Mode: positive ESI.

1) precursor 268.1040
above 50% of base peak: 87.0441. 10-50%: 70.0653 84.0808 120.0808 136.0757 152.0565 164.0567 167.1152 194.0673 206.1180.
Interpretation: Ion C10H14N5O4+, likely [M+H]+ of C10H13N5O4; structure open. (p = 0.88). Retention 0.8 min.
Structure candidates for C10H13N5O4 [M+H]+, most likely first: 2'-Deoxyguanosine, N=c1nc(O)c2ncn(C3CC(O)C(CO)O3)c2[nH]1 (6%); C=C(CO)OCOCn1cnc2c(=O)[nH]c(N)nc21 (in silico) (6%); 2-[(2-amino-6-oxo-1H-purin-9-yl)methoxy]ethyl acetate, CC(=O)OCCOCn1cnc2c(=O)[nH]c(N)nc21 (5%); something else (83%)
Fragment ions: 70.0653 = C4H8N+; 84.0808 = C5H10N+; 87.0441 = C4H7O2+; 120.0808 = C8H10N+; 136.0757 = C8H10NO+; 152.0565 = C5H6N5O+; 164.0567 = C6H6N5O+; 194.0673 = C7H8N5O2+ (loss of C3H6O2)

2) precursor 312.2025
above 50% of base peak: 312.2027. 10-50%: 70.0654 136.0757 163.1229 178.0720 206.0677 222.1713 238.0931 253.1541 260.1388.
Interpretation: Candidate ion formulas, none certain: C14H26N5O3+ 0.86. Top candidate: [M+H]+ of C14H25N5O3. Assuming C14H26N5O3+: main product ions: 253.1541 C13H21N2O3+, 222.1713 C11H20N5+, 163.1229 C10H15N2+, 136.0757 C8H10NO+, 70.0654 C4H8N+. Retention 0.7 min.

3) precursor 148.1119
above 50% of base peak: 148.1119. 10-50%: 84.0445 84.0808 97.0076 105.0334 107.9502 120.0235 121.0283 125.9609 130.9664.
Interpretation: Tentative composition C10H14N+. This scan alone may not settle the call. Much of the strong signal is not assigned to this ion. Retention 0.8 min.

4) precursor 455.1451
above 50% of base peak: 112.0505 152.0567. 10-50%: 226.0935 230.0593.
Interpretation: By mass alone: 112.0505 C4H6N3O+. Candidate ion formulas, none certain: C24H19N6O4+ 0.12. Retention 0.4 min.

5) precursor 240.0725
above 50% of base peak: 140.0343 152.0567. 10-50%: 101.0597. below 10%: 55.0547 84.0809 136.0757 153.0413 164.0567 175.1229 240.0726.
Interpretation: Tentatively 9-Carboxymethoxymethylguanine, Nc1nc2c(ncn2COCC(=O)O)c(=O)[nH]1 (C8H9N5O4, [M+H]+). (p = 0.65). Retention 0.4 min.
Structure candidates for C8H9N5O4 [M+H]+, most likely first: 9-Carboxymethoxymethylguanine, Nc1nc2c(ncn2COCC(=O)O)c(=O)[nH]1 (65%); something else (35%)
Fragment ions: 55.0547 = C4H7+; 101.0597 = C5H9O2+; 140.0343 = C6H6NO3+; 152.0567 = C5H6N5O+ (loss of C3H4O3); 164.0567 = C6H6N5O+ (loss of C2H4O3); 240.0726 = C8H10N5O4+ precursor

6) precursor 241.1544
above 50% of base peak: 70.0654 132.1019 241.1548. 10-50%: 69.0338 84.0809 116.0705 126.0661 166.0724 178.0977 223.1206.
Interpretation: Tentative composition C12H21N2O3+. (p = 0.87). Retention 0.3 min.
Fragment ions: 69.0338 = C4H5O+; 70.0654 = C4H8N+; 84.0809 = C5H10N+; 116.0705 = C5H10NO2+; 132.1019 = C6H14NO2+; 223.1206 = C12H17NO3+•; 241.1548 = C12H21N2O3+ precursor

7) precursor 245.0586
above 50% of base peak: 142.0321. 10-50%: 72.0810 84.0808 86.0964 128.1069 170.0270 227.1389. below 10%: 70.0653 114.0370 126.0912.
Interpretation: Ion C9H13N2O4S+, likely [M+H]+ of C9H12N2O4S; structure open. (p = 0.87). Retention 0.9 min.
Structure candidates for C9H12N2O4S [M+H]+, most likely first: O=C(O)CNC(=O)C1CSC2CCC(=O)N21 (in silico) (15%); something else (85%)
Fragment ions: 70.0653 = C4H8N+; 72.0810 = C4H10N+; 84.0808 = C5H10N+; 114.0370 = C5H8NS+; 126.0912 = C7H12NO+; 142.0321 = C6H8NOS+; 170.0270 = C7H8NO2S+ (loss of C2H5NO2)

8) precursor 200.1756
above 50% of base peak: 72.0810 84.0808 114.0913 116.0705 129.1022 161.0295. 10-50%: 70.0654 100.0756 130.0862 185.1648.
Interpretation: Ion C10H22N3O+, likely [M+H]+ of C10H21N3O; structure open. (p = 0.82). Retention 0.3 min.
Fragment ions: 70.0654 = C4H8N+; 72.0810 = C4H10N+; 84.0808 = C5H10N+; 100.0756 = C5H10NO+; 114.0913 = C6H12NO+ (loss of C4H10N2); 129.1022 = C6H13N2O+ (loss of C4H9N)

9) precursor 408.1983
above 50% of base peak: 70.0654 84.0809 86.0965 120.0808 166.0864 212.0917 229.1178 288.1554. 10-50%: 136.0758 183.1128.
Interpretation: Ion C16H30N3O9+, likely [M+H]+ of C16H29N3O9; structure open. (p = 0.73). Retention 0.7 min.
Fragment ions: 70.0654 = C4H8N+; 84.0809 = C5H10N+; 86.0965 = C5H12N+; 120.0808 = C8H10N+; 136.0758 = C8H10NO+; 166.0864 = C9H12NO2+; 183.1128 = C9H15N2O2+; 212.0917 = C10H14NO4+; 229.1178 = C10H17N2O4+; 288.1554 = C12H22N3O5+

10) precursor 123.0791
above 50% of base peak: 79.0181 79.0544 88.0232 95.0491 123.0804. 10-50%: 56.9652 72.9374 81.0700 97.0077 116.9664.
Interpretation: Ion C8H11O+, likely [M+H]+ of C8H10O; structure open. Retention 0.0 min.

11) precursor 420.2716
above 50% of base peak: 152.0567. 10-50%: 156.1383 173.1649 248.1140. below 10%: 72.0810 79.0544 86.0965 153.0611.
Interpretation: By mass alone: 173.1649 C9H21N2O+, 156.1383 C9H18NO+, 79.0544 C6H7+. Retention 0.7 min.

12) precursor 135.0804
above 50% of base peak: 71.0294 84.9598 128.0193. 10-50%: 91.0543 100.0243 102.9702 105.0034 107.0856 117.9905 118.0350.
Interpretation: Precursor loses CO to 107.0856. By mass alone: 107.0856 C8H11+, 91.0543 C7H7+. Commonly read as 91.0543 (benzyl or tropylium), though other structures fit. Retention 0.2 min.

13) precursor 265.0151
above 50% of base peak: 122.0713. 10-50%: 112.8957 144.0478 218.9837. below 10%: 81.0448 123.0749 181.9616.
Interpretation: Candidate ion formulas, none certain: C7H10ClN4O3S+ 0.10. Retention 0.3 min.

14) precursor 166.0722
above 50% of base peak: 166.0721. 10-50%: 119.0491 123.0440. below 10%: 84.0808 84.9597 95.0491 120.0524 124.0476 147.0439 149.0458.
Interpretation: Tentative composition C6H8N5O+. Retention 0.4 min.

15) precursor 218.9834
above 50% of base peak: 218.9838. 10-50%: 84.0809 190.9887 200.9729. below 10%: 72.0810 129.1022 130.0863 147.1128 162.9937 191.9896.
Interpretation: Tentative composition C7H4N2NaO3S+. The call may need more than this one scan. Retention 0.2 min.

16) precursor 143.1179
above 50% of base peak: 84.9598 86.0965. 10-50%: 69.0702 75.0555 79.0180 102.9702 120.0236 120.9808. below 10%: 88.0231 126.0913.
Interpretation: Tentative composition C7H15N2O+. Much of the strong signal is not assigned to this ion. Retention 0.6 min.

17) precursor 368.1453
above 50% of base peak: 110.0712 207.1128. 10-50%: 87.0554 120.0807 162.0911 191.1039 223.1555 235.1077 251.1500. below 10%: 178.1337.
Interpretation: Likely Ser-Phe-Asp, NC(CO)C(=O)NC(Cc1ccccc1)C(=O)NC(CC(=O)O)C(=O)O or a close isomer (C16H21N3O7, [M+H]+). (p = 0.72). Retention 0.7 min.
Structure candidates for C16H21N3O7 [M+H]+, most likely first: Ser-Phe-Asp, NC(CO)C(=O)NC(Cc1ccccc1)C(=O)NC(CC(=O)O)C(=O)O (72%); something else (28%)
Fragment ions: 87.0554 = C3H7N2O+; 110.0712 = C5H8N3+; 120.0807 = C8H10N+; 162.0911 = C10H12NO+; 178.1337 = C10H16N3+; 207.1128 = C11H15N2O2+; 235.1077 = C12H15N2O3+

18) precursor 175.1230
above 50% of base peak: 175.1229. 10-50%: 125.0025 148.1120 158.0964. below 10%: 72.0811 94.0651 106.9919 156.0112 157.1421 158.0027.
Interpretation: Tentative composition C11H15N2+. Possibly formed in the source. (p = 0.54). Retention 0.7 min.
Fragment ions: 72.0811 = C4H10N+; 94.0651 = C6H8N+ (loss of C5H7N); 148.1120 = C10H14N+ (loss of HCN); 158.0964 = C11H12N+ (loss of NH3); 175.1229 = C11H15N2+ precursor

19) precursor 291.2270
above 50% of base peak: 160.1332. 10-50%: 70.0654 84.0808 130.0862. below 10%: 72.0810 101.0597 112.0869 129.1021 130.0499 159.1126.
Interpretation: By mass alone: 160.1332 C8H18NO2+, 130.0862 C6H12NO2+, 129.1021 C6H13N2O+, 112.0869 C5H10N3+, 84.0808 C5H10N+, 72.0810 C4H10N+, 70.0654 C4H8N+. Commonly read as 84.0808 (lysine or pipecolate immonium), 70.0654 (proline immonium), though other structures fit. Candidate ion formulas, none certain: C14H31N2O4+ 0.28. Retention 0.3 min.

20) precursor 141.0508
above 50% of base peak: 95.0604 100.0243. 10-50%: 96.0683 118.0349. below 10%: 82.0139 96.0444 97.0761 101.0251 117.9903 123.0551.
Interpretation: No annotation. Retention 0.3 min.

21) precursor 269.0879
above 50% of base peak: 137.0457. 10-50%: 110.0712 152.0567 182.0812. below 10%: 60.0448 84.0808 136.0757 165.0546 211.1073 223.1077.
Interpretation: Tentatively Inosine, O=c1nc[nH]c2c1ncn2C1OC(CO)C(O)C1O (C10H12N4O5, [M+H]+). (p = 0.68). Retention 0.4 min.
Structure candidates for C10H12N4O5 [M+H]+, most likely first: Inosine, O=c1nc[nH]c2c1ncn2C1OC(CO)C(O)C1O (68%); Allopurinol riboside, OCC1OC(n2ncc3c(O)ncnc32)C(O)C1O (4%); something else (28%)
Fragment ions: 60.0448 = C2H6NO+; 84.0808 = C5H10N+; 110.0712 = C5H8N3+; 136.0757 = C8H10NO+; 137.0457 = C5H5N4O+; 182.0812 = C9H12NO3+ (loss of CHN3O2)

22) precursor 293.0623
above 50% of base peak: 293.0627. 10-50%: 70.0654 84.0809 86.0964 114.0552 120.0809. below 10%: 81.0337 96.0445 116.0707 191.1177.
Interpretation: By mass alone: 86.0964 C5H12N+, 84.0809 C5H10N+, 81.0337 C5H5O+, 70.0654 C4H8N+. Commonly read as 86.0964 (leucine or isoleucine immonium), 84.0809 (lysine or pipecolate immonium), 70.0654 (proline immonium), though other structures fit. Candidate ion formulas, none certain: C10H17N2O4S2+ 0.09. Retention 0.8 min.

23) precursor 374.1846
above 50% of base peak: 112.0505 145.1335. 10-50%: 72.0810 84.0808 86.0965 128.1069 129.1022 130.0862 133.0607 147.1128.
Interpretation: By mass alone: 147.1128 C6H15N2O2+, 145.1335 C7H17N2O+, 130.0862 C6H12NO2+, 129.1022 C6H13N2O+, 128.1069 C7H14NO+, 112.0505 C4H6N3O+, 86.0965 C5H12N+, 84.0808 C5H10N+, 72.0810 C4H10N+. Commonly read as 86.0965 (leucine or isoleucine immonium), 84.0808 (lysine or pipecolate immonium), though other structures fit. Retention 0.4 min.

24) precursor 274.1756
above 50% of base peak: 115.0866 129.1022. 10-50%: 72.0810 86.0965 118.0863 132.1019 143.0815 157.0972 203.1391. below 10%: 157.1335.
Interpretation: Tentative composition C12H24N3O4+. This scan alone may not settle the call. (p = 0.73). Retention 0.8 min.
Structure candidates for C12H23N3O4 [M+H]+, most likely first: Ala-Ala-Leu, CC(C)CC(NC(=O)C(C)NC(=O)C(C)N)C(=O)O (24%); Ala-Ala-Ile, CCC(C)C(NC(=O)C(C)NC(=O)C(C)N)C(=O)O (7%); something else (69%)
Fragment ions: 72.0810 = C4H10N+; 86.0965 = C5H12N+; 115.0866 = C5H11N2O+; 118.0863 = C5H12NO2+; 129.1022 = C6H13N2O+; 132.1019 = C6H14NO2+; 143.0815 = C6H11N2O2+; 157.0972 = C7H13N2O2+; 157.1335 = C8H17N2O+; 203.1391 = C9H19N2O3+ (loss of C3H5NO)

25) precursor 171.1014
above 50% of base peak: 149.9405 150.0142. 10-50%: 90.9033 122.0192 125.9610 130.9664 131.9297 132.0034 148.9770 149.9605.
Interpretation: Tentative composition C9H15O3+. Another ion of the same compound would help confirm this. Much of the strong signal is not assigned to this ion. Retention 0.2 min.

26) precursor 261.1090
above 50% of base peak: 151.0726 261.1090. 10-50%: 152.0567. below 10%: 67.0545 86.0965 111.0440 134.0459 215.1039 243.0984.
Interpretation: Ion C11H13N6O2+, likely [M+H]+ of C11H12N6O2; structure open. (p = 0.76). Retention 0.8 min.
Structure candidates for C11H12N6O2 [M+H]+, most likely first: Nc1nc(N)c2ncn(C3C=CC(C(=O)O)C3)c2n1 (in silico) (19%); something else (81%)
Fragment ions: 67.0545 = C5H7+; 111.0440 = C6H7O2+; 152.0567 = C5H6N5O+; 261.1090 = C11H13N6O2+ precursor

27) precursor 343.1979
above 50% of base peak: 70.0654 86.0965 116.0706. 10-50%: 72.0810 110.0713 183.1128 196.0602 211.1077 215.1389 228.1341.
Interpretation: [M+H]+ of C15H26N4O5; a weak lead is Leu-Asn-Pro, CC(C)CC(N)C(=O)NC(CC(N)=O)C(=O)N1CCCC1C(=O)O or something close to it. (p = 0.51). Retention 0.6 min.
Structure candidates for C15H26N4O5 [M+H]+, most likely first: Leu-Asn-Pro, CC(C)CC(N)C(=O)NC(CC(N)=O)C(=O)N1CCCC1C(=O)O (38%); Ile-Asn-Pro, CCC(C)C(N)C(=O)NC(CC(N)=O)C(=O)N1CCCC1C(=O)O (7%); something else (55%)
Fragment ions: 70.0654 = C4H8N+; 72.0810 = C4H10N+; 86.0965 = C5H12N+; 110.0713 = C5H8N3+; 116.0706 = C5H10NO2+; 183.1128 = C9H15N2O2+; 196.0602 = C9H10NO4+; 211.1077 = C10H15N2O3+; 215.1389 = C10H19N2O3+; 228.1341 = C10H18N3O3+

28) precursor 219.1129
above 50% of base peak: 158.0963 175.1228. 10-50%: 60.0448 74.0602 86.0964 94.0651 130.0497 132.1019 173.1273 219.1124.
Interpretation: Ion C12H15N2O2+, likely [M+H]+ of C12H14N2O2; structure open. (p = 0.83). Retention 0.7 min.
Fragment ions: 60.0448 = C2H6NO+; 74.0602 = C3H8NO+; 94.0651 = C6H8N+; 158.0963 = C11H12N+ (loss of CH3NO2); 175.1228 = C11H15N2+ (loss of CO2); 219.1124 = C12H15N2O2+ precursor

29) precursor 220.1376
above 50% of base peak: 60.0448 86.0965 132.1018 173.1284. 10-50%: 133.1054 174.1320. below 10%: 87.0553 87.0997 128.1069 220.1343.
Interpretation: [M+H]+ of C9H18N2O4; a weak lead is Serylleucine, CC(C)CC(NC(=O)C(N)CO)C(=O)O or something close to it. What was isolated is the M+1 isotope of that ion. (p = 0.59). Retention 0.5 min.

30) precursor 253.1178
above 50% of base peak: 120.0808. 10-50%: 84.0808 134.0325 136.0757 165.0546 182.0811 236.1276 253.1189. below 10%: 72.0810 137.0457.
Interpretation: [M+H]+ of C12H16N2O4; a weak lead is H-Phe-Ser-OH, NC(Cc1ccccc1)C(=O)NC(CO)C(=O)O or something close to it. Class: Carboxylic acids and derivatives. (p = 0.52). Retention 0.4 min.
Structure candidates for C12H16N2O4 [M+H]+, most likely first: H-Phe-Ser-OH, NC(Cc1ccccc1)C(=O)NC(CO)C(=O)O (40%); CC(N)C(=O)NC(Cc1ccc(O)cc1)C(=O)O (7%); something else (53%)
Fragment ions: 72.0810 = C4H10N+; 84.0808 = C5H10N+; 120.0808 = C8H10N+; 136.0757 = C8H10NO+; 165.0546 = C9H9O3+ (loss of C3H8N2O); 182.0811 = C9H12NO3+ (loss of C3H5NO); 253.1189 = C12H17N2O4+ precursor

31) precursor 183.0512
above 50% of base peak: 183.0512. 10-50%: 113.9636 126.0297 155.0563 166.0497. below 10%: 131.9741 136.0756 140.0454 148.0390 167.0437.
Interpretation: [M+H]+ of C6H6N4O3; a weak lead is 1-methyluric acid, Cn1c(=O)[nH]c2[nH]c(=O)[nH]c2c1=O or something close to it. Retention 0.4 min.

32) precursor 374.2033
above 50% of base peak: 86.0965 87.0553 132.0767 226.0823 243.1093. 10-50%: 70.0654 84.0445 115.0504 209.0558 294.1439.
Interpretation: [M+H]+ of C15H27N5O6; a weak lead is Asn-Gln-Ile, CCC(C)C(NC(=O)C(CCC(N)=O)NC(=O)C(N)CC(N)=O)C(=O)O or something close to it. Class: Polypeptides. (p = 0.51). Retention 0.6 min.
Structure candidates for C15H27N5O6 [M+H]+, most likely first: Asn-Gln-Ile, CCC(C)C(NC(=O)C(CCC(N)=O)NC(=O)C(N)CC(N)=O)C(=O)O (20%); Asn-Gln-Leu, CC(C)CC(NC(=O)C(CCC(N)=O)NC(=O)C(N)CC(N)=O)C(=O)O (11%); something else (69%)
Fragment ions: 70.0654 = C4H8N+; 84.0445 = C4H6NO+; 86.0965 = C5H12N+; 87.0553 = C3H7N2O+; 115.0504 = C4H7N2O2+; 132.0767 = C4H10N3O2+; 226.0823 = C9H12N3O4+; 243.1093 = C9H15N4O4+; 294.1439 = C14H20N3O4+ (loss of CH8N2O2)

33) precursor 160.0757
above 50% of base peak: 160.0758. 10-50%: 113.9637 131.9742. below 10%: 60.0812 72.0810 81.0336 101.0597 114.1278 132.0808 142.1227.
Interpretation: Composition C10H10NO+; not identified further. This scan alone may not settle the call. Retention 0.5 min.

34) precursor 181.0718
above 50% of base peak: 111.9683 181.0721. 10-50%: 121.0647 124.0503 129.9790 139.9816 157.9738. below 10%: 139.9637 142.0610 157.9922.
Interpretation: Ion C7H9N4O2+, likely [M+H]+ of C7H8N4O2; structure open. Retention 0.2 min.

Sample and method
Source: Homo sapiens
MS platform: Q Exactive
Preparation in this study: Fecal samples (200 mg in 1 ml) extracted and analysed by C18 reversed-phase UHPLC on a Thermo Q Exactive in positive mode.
Treatment: stored in buffer
Method: C18 RP UHPLC positive, Q Exactive
Material: stool
Title: Neurogerm Core buffer-stored samples.
